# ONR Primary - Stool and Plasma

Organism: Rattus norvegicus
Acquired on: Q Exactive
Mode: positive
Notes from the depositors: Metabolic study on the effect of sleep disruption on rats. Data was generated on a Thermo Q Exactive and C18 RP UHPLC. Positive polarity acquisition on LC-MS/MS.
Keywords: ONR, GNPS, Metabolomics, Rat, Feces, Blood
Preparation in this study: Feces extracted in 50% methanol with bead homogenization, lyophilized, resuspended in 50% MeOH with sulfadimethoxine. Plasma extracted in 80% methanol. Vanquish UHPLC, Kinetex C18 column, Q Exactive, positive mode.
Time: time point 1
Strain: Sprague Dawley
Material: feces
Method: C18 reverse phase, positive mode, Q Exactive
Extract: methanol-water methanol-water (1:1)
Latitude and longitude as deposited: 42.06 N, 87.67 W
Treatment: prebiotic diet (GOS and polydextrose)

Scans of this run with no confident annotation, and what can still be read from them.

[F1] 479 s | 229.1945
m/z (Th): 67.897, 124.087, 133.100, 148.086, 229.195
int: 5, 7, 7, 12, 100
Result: The ion is C17H25+. A better scan would help confirm this.

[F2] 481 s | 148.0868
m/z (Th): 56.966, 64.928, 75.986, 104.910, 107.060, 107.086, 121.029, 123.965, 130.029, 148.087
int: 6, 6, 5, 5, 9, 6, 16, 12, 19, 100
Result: Tentative composition C8H10N3+.

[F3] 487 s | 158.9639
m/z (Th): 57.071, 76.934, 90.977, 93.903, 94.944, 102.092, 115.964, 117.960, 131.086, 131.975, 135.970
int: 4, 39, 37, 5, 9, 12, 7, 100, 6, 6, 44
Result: Likely inorganic or metal-containing ion.
